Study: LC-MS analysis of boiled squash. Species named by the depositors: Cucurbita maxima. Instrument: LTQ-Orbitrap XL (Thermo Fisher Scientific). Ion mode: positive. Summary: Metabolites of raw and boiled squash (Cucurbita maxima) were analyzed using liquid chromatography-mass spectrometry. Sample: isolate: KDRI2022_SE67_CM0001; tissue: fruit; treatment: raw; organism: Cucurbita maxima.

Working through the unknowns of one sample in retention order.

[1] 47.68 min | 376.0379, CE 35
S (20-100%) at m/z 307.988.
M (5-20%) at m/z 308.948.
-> Tentatively Prochloraz, CCCN(CCOc1c(Cl)cc(Cl)cc1Cl)C(=O)n1ccnc1 (C15H16Cl3N3O2, [M+H]+). This scan alone may not settle the call.
Candidates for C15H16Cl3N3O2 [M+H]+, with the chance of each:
  Prochloraz, CCCN(CCOc1c(Cl)cc(Cl)cc1Cl)C(=O)n1ccnc1, p=0.68
  not listed, p=0.32

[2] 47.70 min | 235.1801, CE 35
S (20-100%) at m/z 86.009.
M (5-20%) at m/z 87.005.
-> Tentative composition C14H23N2O+. Some main peaks are unassigned, so the spectrum may be mixed.

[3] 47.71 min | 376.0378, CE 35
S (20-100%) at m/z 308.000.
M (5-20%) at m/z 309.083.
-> Likely Prochloraz, CCCN(CCOc1c(Cl)cc(Cl)cc1Cl)C(=O)n1ccnc1 or a close isomer (C15H16Cl3N3O2, [M+H]+).
Candidates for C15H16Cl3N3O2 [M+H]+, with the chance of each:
  Prochloraz, CCCN(CCOc1c(Cl)cc(Cl)cc1Cl)C(=O)n1ccnc1, p=0.44
  not listed, p=0.56
Fragment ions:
  308.000: C12H13Cl3NO2+ loss of C3H4N2

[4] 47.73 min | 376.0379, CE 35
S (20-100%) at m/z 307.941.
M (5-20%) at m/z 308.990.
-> Composition C15H17Cl3N3O2+; not identified further. This scan alone may not settle the call. Some main peaks are unassigned, so the spectrum may be mixed.

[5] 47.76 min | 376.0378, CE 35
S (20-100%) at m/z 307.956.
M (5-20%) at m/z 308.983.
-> Composition C15H17Cl3N3O2+; not identified further. This scan alone may not settle the call. Some main peaks are unassigned, so the spectrum may be mixed.

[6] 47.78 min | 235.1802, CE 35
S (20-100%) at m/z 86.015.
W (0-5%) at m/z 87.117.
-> Tentative composition C14H23N2O+.
Fragment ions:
  87.117: C6H15+

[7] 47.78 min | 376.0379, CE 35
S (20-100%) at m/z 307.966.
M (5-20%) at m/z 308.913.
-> Tentatively Prochloraz, CCCN(CCOc1c(Cl)cc(Cl)cc1Cl)C(=O)n1ccnc1 (C15H16Cl3N3O2, [M+H]+). This scan alone may not settle the call.
Candidates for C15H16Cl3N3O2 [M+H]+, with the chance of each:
  Prochloraz, CCCN(CCOc1c(Cl)cc(Cl)cc1Cl)C(=O)n1ccnc1, p=0.69
  not listed, p=0.31

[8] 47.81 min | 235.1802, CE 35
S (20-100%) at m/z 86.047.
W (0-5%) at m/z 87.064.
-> Tentative composition C14H23N2O+.

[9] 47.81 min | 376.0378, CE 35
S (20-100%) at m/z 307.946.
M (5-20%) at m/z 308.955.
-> Composition C15H17Cl3N3O2+; not identified further. This scan alone may not settle the call. Some main peaks are unassigned, so the spectrum may be mixed.

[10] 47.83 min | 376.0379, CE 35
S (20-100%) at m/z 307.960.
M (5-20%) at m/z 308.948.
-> Composition C15H17Cl3N3O2+; not identified further. This scan alone may not settle the call. Some main peaks are unassigned, so the spectrum may be mixed.

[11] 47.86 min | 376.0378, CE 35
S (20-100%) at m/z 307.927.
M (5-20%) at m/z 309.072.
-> Composition C15H17Cl3N3O2+; not identified further. This scan alone may not settle the call. Some main peaks are unassigned, so the spectrum may be mixed.

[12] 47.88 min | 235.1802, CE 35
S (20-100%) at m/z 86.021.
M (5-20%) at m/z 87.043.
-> Tentative composition C14H23N2O+. Some main peaks are unassigned, so the spectrum may be mixed.

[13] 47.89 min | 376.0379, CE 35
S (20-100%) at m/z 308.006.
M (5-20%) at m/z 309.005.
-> Tentative composition C15H17Cl3N3O2+. This scan alone may not settle the call. Some main peaks are unassigned, so the spectrum may be mixed.

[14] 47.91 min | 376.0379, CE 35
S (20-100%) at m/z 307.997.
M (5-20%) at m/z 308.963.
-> Tentative composition C15H17Cl3N3O2+. This scan alone may not settle the call. Some main peaks are unassigned, so the spectrum may be mixed.

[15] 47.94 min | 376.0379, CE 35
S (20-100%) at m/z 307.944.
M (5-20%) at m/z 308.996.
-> Tentative composition C15H17Cl3N3O2+. This scan alone may not settle the call. Some main peaks are unassigned, so the spectrum may be mixed.

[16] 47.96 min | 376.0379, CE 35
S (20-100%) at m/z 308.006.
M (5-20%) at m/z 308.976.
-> Tentative composition C15H17Cl3N3O2+. This scan alone may not settle the call. Some main peaks are unassigned, so the spectrum may be mixed.

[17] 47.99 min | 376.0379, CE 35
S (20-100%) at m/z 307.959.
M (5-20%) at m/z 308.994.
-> Tentative composition C15H17Cl3N3O2+. This scan alone may not settle the call. Some main peaks are unassigned, so the spectrum may be mixed.

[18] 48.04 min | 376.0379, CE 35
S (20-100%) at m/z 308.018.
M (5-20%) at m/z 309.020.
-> Tentative composition C15H17Cl3N3O2+. This scan alone may not settle the call. Some main peaks are unassigned, so the spectrum may be mixed.

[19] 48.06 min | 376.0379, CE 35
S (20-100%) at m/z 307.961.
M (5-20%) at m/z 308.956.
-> Tentative composition C15H17Cl3N3O2+. This scan alone may not settle the call. Some main peaks are unassigned, so the spectrum may be mixed.
